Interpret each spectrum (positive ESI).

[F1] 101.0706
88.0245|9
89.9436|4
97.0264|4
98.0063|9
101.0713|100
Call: Ion formula probably C4H9N2O+. Observed at 8.5 min.

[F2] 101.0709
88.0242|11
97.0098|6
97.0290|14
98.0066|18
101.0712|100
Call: Ion formula probably C4H9N2O+. Observed at 8.5 min.

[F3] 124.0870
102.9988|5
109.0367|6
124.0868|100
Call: Ion formula probably C6H10N3+. This scan alone may not settle the call. Observed at 8.6 min.

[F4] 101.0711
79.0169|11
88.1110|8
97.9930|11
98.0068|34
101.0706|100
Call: Ion formula probably C4H9N2O+. Observed at 8.6 min.

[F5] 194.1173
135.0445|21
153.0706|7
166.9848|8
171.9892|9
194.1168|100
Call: The ion is C11H16NO2+. Observed at 8.6 min.

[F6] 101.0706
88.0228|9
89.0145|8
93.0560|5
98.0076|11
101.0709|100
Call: Ion formula probably C4H9N2O+. Observed at 8.6 min.

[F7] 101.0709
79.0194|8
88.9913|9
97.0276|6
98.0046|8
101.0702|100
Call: Ion formula probably C4H9N2O+. Observed at 8.6 min.

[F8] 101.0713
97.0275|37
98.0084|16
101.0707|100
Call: Ion formula probably C4H9N2O+. This scan alone may not settle the call. Observed at 8.6 min.

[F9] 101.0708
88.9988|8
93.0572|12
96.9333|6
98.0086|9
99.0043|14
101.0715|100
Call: Ion formula probably C4H9N2O+. This scan alone may not settle the call. Observed at 8.8 min.

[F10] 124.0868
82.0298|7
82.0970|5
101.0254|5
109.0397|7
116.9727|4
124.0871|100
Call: Ion formula probably C6H10N3+. Observed at 8.8 min.

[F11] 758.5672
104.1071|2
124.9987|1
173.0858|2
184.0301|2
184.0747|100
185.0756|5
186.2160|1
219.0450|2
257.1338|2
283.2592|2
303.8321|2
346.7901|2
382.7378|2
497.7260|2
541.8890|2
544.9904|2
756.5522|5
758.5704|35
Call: The ion is C42H81NO8P+. Observed at 8.9 min.
Fragment ions: 184.0747 = C12H10NO+; 758.5704 = C42H81NO8P+ (precursor)

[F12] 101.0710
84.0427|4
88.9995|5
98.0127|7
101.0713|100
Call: Ion formula probably C4H9N2O+. This scan alone may not settle the call. Observed at 9.0 min.

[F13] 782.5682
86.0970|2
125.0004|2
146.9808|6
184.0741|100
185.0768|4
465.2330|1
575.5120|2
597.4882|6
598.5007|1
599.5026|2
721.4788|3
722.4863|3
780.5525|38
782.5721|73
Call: Ion formula probably C44H81NO8P+. Likely class: Glycerophospholipids. Observed at 9.0 min.
Fragment ions: 184.0741 = C12H10NO+; 782.5721 = C44H81NO8P+ (precursor)

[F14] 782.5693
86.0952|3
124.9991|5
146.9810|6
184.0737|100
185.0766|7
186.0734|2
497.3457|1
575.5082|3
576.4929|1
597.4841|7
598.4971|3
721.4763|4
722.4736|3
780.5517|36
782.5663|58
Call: Ion formula probably C44H81NO8P+. Observed at 9.0 min.
Fragment ions: 124.9991 = C2H6O4P+; 782.5663 = C44H81NO8P+ (precursor)

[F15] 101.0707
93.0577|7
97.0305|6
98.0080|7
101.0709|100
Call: Ion formula probably C4H9N2O+. Observed at 9.0 min.

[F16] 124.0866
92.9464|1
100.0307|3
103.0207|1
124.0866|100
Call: Likely formula C6H9N3 ([M+H]+, ion C6H10N3+). Observed at 9.1 min.

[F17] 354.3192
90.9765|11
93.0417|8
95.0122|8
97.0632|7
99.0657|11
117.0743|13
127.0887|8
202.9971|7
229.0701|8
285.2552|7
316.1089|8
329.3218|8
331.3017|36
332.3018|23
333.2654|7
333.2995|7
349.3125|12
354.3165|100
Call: No confident match or formula. Observed at 9.1 min.

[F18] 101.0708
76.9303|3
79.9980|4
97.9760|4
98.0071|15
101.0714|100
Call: Ion formula probably C4H9N2O+. Observed at 9.1 min.

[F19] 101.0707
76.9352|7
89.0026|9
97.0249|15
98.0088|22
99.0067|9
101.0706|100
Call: Ion formula probably C4H9N2O+. Observed at 9.1 min.

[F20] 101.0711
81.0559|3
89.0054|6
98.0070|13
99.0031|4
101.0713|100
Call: Ion formula probably C4H9N2O+. This scan alone may not settle the call. Observed at 9.2 min.

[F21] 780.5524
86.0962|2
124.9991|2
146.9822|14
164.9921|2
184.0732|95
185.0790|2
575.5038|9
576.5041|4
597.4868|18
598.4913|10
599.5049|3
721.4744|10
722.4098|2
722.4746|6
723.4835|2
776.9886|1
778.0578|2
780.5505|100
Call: Ion formula probably C42H80NNaO8P+. Observed at 9.2 min.
Fragment ions: 146.9822 = C2H5NaO4P+; 721.4744 = C39H71NaO8P+ loss of C3H9N; 722.4746 = C38H70NNaO8P+ loss of C4H10; 780.5505 = C42H80NNaO8P+ (precursor)

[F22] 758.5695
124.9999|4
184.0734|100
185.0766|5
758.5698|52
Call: Tentatively the lipid PC 34:2 (C42H80NO8P, [M+H]+). Observed at 9.3 min.
Fragment ions: 184.0734 = C5H15NO4P+; 758.5698 = C42H81NO8P+ (precursor)

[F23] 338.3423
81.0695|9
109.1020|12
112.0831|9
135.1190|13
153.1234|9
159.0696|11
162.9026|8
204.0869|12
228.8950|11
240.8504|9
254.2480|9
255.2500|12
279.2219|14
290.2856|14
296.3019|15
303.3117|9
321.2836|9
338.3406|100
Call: Ion formula probably C22H44NO+. This scan alone may not settle the call. Observed at 9.3 min.

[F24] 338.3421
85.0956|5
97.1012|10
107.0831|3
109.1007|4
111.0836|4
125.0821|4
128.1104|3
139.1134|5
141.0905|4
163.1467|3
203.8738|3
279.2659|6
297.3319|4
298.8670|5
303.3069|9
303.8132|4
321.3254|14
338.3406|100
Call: The ion is C22H44NO+. This scan alone may not settle the call. Observed at 9.3 min.

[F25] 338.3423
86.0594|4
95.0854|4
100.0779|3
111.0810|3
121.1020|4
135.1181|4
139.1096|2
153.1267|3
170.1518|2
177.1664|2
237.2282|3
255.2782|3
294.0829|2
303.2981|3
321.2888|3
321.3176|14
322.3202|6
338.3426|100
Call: Ion formula probably C22H44NO+. Observed at 9.4 min.

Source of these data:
Sample origin: Mus musculus
Acquired on: Bruker impact HD (Q-TOF)
Sample metadata: time: embryonic day 15.5
Project: Maternal and fetal metabolites during MIA (mosue) E15.5
Keywords: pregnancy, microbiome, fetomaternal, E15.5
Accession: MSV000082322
